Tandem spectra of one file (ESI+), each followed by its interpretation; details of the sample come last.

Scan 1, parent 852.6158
85.068 : 5
113.101 : 4
141.136 : 3
183.189 : 3
184.051 : 12
309.307 : 3
323.264 : 3
327.311 : 4
428.307 : 4
665.591 : 7
667.601 : 100 C45H79O3+
668.606 : 55
669.610 : 13
670.620 : 3
What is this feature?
Tentative composition C48H87NO9P+. Elutes at 488 s.

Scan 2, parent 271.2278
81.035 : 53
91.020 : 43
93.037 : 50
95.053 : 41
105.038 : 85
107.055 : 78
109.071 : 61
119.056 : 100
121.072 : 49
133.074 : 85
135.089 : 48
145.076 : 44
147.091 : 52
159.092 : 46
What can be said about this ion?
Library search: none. No confident formula. Elutes at 499 s.

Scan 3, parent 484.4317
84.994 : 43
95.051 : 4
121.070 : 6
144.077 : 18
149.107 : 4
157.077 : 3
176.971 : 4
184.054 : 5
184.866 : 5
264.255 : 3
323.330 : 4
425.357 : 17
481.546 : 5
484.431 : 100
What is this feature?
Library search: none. No confident formula. Neutral losses: C3H9N to 425.357. Small ions: 149.107 C9H13N2+, 144.077 C5H10N3O2+. Elutes at 503 s.

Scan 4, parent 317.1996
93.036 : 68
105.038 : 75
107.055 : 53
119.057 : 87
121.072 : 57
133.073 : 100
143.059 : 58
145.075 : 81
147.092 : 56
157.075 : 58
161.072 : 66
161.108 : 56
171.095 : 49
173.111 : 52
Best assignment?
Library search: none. No confident formula. Small ions: 161.108 C10H13N2+. Elutes at 507 s.

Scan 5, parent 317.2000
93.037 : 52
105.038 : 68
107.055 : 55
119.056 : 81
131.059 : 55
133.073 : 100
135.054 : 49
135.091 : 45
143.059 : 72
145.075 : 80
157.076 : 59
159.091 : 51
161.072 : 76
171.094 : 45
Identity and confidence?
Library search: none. No confident formula. Elutes at 509 s.

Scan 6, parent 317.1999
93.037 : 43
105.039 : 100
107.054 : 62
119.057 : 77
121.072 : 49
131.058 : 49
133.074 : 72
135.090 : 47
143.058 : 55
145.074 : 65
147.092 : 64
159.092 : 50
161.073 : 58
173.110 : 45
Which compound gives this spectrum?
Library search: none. No confident formula. Elutes at 510 s.

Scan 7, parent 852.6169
71.050 : 5 C4H7O+
85.065 : 6 C5H9O+
99.085 : 5
127.121 : 4
184.053 : 13
253.272 : 4
425.293 : 4
428.308 : 7
665.582 : 5 C38H82O6P+
666.600 : 4
667.603 : 100 C45H79O3+
668.607 : 51
669.612 : 14
793.493 : 10
What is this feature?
Tentative composition C48H87NO9P+. Elutes at 521 s.

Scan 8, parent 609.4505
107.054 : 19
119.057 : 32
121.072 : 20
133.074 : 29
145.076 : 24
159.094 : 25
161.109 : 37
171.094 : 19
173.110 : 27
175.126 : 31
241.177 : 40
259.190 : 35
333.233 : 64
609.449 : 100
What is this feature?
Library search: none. No confident formula. Small ions: 145.076 C9H9N2+. Elutes at 522 s.

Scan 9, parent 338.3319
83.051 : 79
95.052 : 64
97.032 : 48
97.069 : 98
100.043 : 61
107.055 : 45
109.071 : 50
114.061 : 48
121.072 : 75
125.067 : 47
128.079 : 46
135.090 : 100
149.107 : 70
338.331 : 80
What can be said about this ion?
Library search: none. No confident formula. Elutes at 523 s.

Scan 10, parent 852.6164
85.067 : 7
99.086 : 4
113.103 : 3
127.119 : 3
169.169 : 3
184.051 : 13
323.264 : 3
425.301 : 3
428.311 : 4
665.588 : 4
667.604 : 100 C45H79O3+
668.605 : 54
669.610 : 13
793.490 : 4
What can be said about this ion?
Tentative composition C48H87NO9P+. Elutes at 524 s.

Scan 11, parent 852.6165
85.067 : 5
113.102 : 5
141.136 : 4
169.173 : 4
184.051 : 13 C12H8O2+•
253.276 : 4
309.298 : 3
428.307 : 6
665.588 : 5 C45H77O3+
667.602 : 100 C45H79O3+
668.608 : 56 C45H80O3+•
669.609 : 15
849.603 : 3
850.724 : 4
Annotation?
Tentative composition C48H87NO9P+. Elutes at 526 s.

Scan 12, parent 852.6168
71.047 : 4
85.067 : 8
113.103 : 5
119.056 : 3
184.052 : 12
253.269 : 4
425.293 : 5
428.309 : 4
665.592 : 3
667.603 : 100 C45H79O3+
668.604 : 62
669.613 : 10
849.586 : 3
850.717 : 4
Annotation?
Tentative composition C48H87NO9P+. Elutes at 527 s.

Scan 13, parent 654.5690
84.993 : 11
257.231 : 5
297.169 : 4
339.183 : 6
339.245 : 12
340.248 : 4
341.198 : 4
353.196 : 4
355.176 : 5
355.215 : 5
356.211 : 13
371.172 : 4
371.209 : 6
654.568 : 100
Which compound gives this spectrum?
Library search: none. No confident formula. Elutes at 529 s.

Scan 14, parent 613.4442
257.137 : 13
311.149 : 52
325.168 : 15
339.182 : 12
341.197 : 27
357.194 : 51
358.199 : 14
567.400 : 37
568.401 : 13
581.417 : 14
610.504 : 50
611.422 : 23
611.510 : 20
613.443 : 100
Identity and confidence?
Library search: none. No confident formula. Neutral losses: CH4O to 581.417, C2H6O to 567.400. Elutes at 530 s.

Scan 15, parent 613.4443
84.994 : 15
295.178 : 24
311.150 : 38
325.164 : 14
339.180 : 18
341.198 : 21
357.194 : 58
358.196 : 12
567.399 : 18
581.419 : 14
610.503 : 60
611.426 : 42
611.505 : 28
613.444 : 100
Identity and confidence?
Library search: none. No confident formula. Elutes at 532 s.

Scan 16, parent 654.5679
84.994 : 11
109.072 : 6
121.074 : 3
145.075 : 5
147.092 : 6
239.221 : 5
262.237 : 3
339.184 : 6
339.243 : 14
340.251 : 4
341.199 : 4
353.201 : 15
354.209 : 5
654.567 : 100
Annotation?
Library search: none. No confident formula. Elutes at 534 s.

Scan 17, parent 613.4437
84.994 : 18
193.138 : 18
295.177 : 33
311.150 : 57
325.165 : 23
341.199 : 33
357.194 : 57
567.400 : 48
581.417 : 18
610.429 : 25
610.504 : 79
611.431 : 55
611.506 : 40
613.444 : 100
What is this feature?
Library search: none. No confident formula. Neutral losses: CH4O to 581.417, C2H6O to 567.400. Elutes at 537 s.

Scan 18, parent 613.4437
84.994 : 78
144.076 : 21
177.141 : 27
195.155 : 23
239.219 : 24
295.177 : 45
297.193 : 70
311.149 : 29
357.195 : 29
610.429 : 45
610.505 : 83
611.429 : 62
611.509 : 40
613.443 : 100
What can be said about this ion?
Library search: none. No confident formula. Small ions: 144.076 C5H10N3O2+. Elutes at 539 s.

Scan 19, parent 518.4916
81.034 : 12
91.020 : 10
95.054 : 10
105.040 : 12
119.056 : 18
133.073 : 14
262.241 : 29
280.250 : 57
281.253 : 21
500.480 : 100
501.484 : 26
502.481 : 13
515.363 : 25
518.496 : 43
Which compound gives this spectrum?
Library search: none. No confident formula. Neutral losses: H2O to 500.480. Small ions: 81.034 C5H5O+. Elutes at 547 s.

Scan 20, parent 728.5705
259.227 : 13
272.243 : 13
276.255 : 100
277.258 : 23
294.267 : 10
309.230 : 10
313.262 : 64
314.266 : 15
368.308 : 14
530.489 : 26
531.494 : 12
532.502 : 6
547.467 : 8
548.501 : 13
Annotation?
Tentative composition C41H78NO9+. Elutes at 555 s.

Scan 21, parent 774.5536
184.051 : 15 C12H8O2+•
185.054 : 1
346.261 : 2
471.323 : 1
494.308 : 1 C25H45NNaO7+
612.495 : 2 C37H67NNaO4+
613.497 : 1
771.504 : 1
771.557 : 1
771.640 : 1
772.503 : 1
772.578 : 1
772.622 : 1
774.552 : 100 C43H77NNaO9+ precursor
What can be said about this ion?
Likely the lipid HexCer 37:4;O3 (C43H77NO9, [M+Na]+). A better scan would help confirm this. Elutes at 561 s.

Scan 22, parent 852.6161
71.048 : 4
85.066 : 5 C5H9O+
184.052 : 7
415.317 : 5
428.310 : 9
429.311 : 5
665.590 : 7
667.604 : 100 C45H79O3+
668.606 : 59
669.610 : 11
687.484 : 11
688.490 : 5
849.593 : 4
850.745 : 4
Best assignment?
Tentative composition C48H87NO9P+. Elutes at 563 s.

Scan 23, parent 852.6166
71.048 : 5
85.067 : 6
99.084 : 7
155.154 : 5
184.051 : 11 C12H8O2+•
243.191 : 5
415.312 : 5
425.303 : 5 C21H46O6P+
428.308 : 7
665.583 : 10 C38H82O6P+
667.603 : 100 C45H79O3+
668.605 : 45
669.614 : 12
687.484 : 7
Which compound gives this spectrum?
Tentative composition C48H87NO9P+. Elutes at 566 s.

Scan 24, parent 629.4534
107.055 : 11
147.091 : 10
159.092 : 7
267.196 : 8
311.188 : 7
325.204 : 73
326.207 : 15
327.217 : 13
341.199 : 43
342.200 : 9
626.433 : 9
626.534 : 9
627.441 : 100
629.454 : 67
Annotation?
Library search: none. No confident formula. Elutes at 571 s.

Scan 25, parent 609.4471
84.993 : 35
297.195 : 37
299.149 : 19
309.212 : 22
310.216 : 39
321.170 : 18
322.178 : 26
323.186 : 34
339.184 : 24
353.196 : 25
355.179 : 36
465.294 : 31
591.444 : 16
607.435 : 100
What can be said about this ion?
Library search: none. No confident formula. Elutes at 573 s.

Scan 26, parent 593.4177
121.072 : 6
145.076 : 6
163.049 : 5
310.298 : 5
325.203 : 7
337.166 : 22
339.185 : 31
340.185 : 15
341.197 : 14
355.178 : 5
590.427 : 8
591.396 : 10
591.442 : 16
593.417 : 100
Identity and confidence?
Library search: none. No confident formula. Small ions: 145.076 C9H9N2+. Elutes at 579 s.

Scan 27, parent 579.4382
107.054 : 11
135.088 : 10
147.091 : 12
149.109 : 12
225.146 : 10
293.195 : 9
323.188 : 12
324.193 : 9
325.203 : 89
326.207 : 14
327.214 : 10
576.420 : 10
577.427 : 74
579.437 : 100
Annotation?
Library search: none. No confident formula. Elutes at 581 s.

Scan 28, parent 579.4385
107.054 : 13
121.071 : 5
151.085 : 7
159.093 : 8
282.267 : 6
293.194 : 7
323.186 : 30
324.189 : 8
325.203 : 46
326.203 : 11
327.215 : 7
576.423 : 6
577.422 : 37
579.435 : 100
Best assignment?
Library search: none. No confident formula. Elutes at 584 s.

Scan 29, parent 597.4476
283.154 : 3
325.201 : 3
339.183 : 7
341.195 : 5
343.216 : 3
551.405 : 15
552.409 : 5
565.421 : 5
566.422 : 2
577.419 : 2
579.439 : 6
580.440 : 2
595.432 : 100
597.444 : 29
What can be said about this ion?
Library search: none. Tentative formulas, best first: C33H61N2O7+ (55% of fragment height). If right, neutral C33H60N2O7, [M+H]+. Assuming C33H61N2O7+: fragment formulas: 565.421 C32H57N2O6+, 551.405 C31H55N2O6+, 341.195 C18H29O6+. Neutral losses: C2H6O to 551.405. Elutes at 585 s.

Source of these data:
Species: Sarcophyton glaucum
Instrument: maXis
Preparation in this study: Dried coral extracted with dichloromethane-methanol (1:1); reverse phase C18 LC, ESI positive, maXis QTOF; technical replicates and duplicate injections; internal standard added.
Extract: dichloromethane-methanol (1:1)
Material: soft coral crude extract
Strain: S. glaucum clade D
Setting: Short Drop-Off, outer slope
Method: C18 reverse phase, ESI positive, maXis
Latitude and longitude as deposited: 7.26 N, 134.52 E
Title: Sarcophyton coral samples from Palau
Accession: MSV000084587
